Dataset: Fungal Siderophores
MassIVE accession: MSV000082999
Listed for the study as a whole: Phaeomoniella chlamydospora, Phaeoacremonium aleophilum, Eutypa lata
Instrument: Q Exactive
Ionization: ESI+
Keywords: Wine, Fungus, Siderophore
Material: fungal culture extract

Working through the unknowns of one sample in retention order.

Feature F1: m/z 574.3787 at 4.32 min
59.0495 / 20 = C3H7O+ | 70.0652 / 3 | 73.0285 / 4 = C3H5O2+
83.0491 / 45 = C5H7O+ | 87.0440 / 18 = C4H7O2+ | 89.0596 / 100 = C4H9O2+
97.0647 / 52 = C6H9O+ | 101.0595 / 46 = C5H9O2+ | 103.0752 / 16 = C5H11O2+
107.0700 / 3 | 123.0805 / 5 = C8H11O+ | 133.0856 / 53 = C6H13O3+
145.0856 / 4 = C7H13O3+ | 147.1012 / 17 = C7H15O3+ | 151.0961 / 5 = C6H15O4+
177.1115 / 8 = C8H17O4+ | 191.1274 / 6 = C9H19O4+ | 195.1225 / 4
443.2838 / 9 = C20H43O10+ | 457.3003 / 3 | 481.2977 / 3
521.3308 / 11 = C26H49O10+ (2 H2O + NH3 lost) | 539.3426 / 5 = C26H51O11+ (H2O + NH3 lost) | 574.3793 / 65 = precursor
Best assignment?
Ion formula probably C26H56NO12+.

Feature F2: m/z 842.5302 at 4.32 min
73.0652 / 2 | 87.0439 / 24 = C4H7O2+ | 89.0596 / 100 = C4H9O2+
107.0703 / 3 | 131.0701 / 5 = C6H11O3+ | 133.0856 / 46 = C6H13O3+
175.0964 / 3 | 177.1119 / 9 = C8H17O4+ | 842.5303 / 4 = precursor
Best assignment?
Ion formula probably C37H80NO19+.

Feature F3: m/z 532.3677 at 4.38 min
59.0495 / 28 = C3H7O+ | 87.0439 / 11 = C4H7O2+ | 89.0595 / 100 = C4H9O2+
101.0595 / 7 = C5H9O2+ | 103.0751 / 21 = C5H11O2+ | 131.0699 / 2
133.0855 / 51 = C6H13O3+ | 147.1012 / 17 = C7H15O3+ | 177.1116 / 8 = C8H17O4+
191.1272 / 7 = C9H19O4+ | 205.1428 / 2 | 249.1689 / 2
515.3412 / 22 = C24H51O11+ (NH3 lost) | 532.3680 / 42 = precursor
Identity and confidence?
Likely formula C24H50O11 ([M+NH4]+, ion C24H54NO11+). Likely class: Organooxygen compounds.
Possible structures for C24H50O11 [M+NH4]+ (probability): COCCOCCOCCOCCOCCOCCOCCOCCOCCOCCOC(C)C (0.17) | none of these (0.83)

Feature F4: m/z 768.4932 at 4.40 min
59.0495 / 5 = C3H7O+ | 73.0650 / 2 | 87.0440 / 19 = C4H7O2+
89.0596 / 100 = C4H9O2+ | 101.0597 / 2 | 103.0752 / 2
107.0701 / 2 | 131.0700 / 5 = C6H11O3+ | 133.0857 / 53 = C6H13O3+
175.0962 / 2 | 177.1118 / 9 = C8H17O4+ | 768.4937 / 6 = precursor
Best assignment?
Likely formula C34H70O17 ([M+NH4]+, ion C34H74NO17+).
Possible structures for C34H70O17 [M+NH4]+ (probability): CCC(CO)(COCCOCCOCCOCCOCCOCCOCCO)COCCOCCOCCOCCOCCOCCOCCO (in silico) (0.07) | CCC(COCCOCCOCCOCCO)(COCCOCCOCCOCCOCCO)COCCOCCOCCOCCOCCO (in silico) (0.04) | none of these (0.89)

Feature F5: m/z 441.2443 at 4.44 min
59.0495 / 10 = C3H7O+ | 73.0286 / 1 = C3H5O2+ | 89.0596 / 6 = C4H9O2+
103.0752 / 5 = C5H11O2+ | 133.0855 / 1 | 147.1013 / 2 = C7H15O3+
161.1173 / 1 = C8H17O3+ | 203.0521 / 33 = C6H12NaO6+ | 205.1433 / 1
219.1590 / 1 | 261.1822 / 4 = C15H26NaO2+ | 441.2450 / 100 = precursor
Best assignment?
Ion formula probably C21H38NaO8+.

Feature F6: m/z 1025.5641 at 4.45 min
70.0653 / 100 = C4H8N+ | 72.0809 / 15 = C4H10N+ | 84.0443 / 3
86.0965 / 9 = C5H12N+ | 98.0599 / 19 = C5H8NO+ | 101.0707 / 7 = C4H9N2O+
102.0549 / 2 | 120.0805 / 70 = C8H10N+ | 126.0548 / 18 = C6H8NO2+
148.0603 / 7 = C5H10NO4+ | 167.1177 / 13 = C9H15N2O+ | 171.1489 / 10 = C9H19N2O+
181.0971 / 7 = C9H13N2O2+ | 195.1126 / 17 = C10H15N2O2+ | 199.1433 / 8 = C10H19N2O2+
208.1083 / 2 | 209.0920 / 10 = C10H13N2O3+ | 217.1333 / 42 = C13H17N2O+
233.1644 / 6 = C14H21N2O+ | 245.1091 / 7 | 245.1322 / 28 = C19H17+
314.1859 / 2 | 342.1806 / 25 = C19H24N3O3+ | 355.1606 / 8 = C15H23N4O6+
358.2124 / 3 | 427.2695 / 5 = C24H35N4O3+ | 455.2673 / 9
472.2890 / 3
Best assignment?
Ion formula probably C50H77N10O13+.

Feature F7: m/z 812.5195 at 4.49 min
59.0495 / 5 = C3H7O+ | 73.0286 / 3 | 73.0650 / 2
87.0440 / 20 = C4H7O2+ | 89.0596 / 100 = C4H9O2+ | 101.0598 / 2
103.0753 / 2 | 107.0702 / 2 | 117.0908 / 2
131.0699 / 5 = C6H11O3+ | 133.0856 / 52 = C6H13O3+ | 147.1015 / 3
175.0962 / 2 | 177.1119 / 9 = C8H17O4+ | 812.5250 / 4 = precursor
What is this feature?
Likely formula C36H74O18 ([M+NH4]+, ion C36H78NO18+). Likely class: Organooxygen compounds.
Possible structures for C36H74O18 [M+NH4]+ (probability): CCC(COCCOCCOCCOCCOCCO)(COCCOCCOCCOCCOCCO)COCCOCCOCCOCCOCCO (0.30) | CCC(COCCOCCOCCOCCO)(COCCOCCOCCOCCO)COCCOCCOCCOCCOCCOCCOCCO (in silico) (0.05) | CCC(CO)(COCCOCCOCCOCCOCCOCCOCCO)COCCOCCOCCOCCOCCOCCOCCOCCO (in silico) (0.04) | none of these (0.61)

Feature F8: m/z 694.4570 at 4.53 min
59.0495 / 7 = C3H7O+ | 73.0649 / 2 | 87.0440 / 17 = C4H7O2+
89.0596 / 100 = C4H9O2+ | 101.0596 / 3 | 103.0751 / 5 = C5H11O2+
131.0700 / 4 | 133.0856 / 51 = C6H13O3+ | 147.1014 / 5 = C7H15O3+
177.1118 / 10 = C8H17O4+ | 191.1273 / 2 | 677.4303 / 3
694.4579 / 14 = precursor
Identity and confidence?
Likely formula C31H64O15 ([M+NH4]+, ion C31H68NO15+).
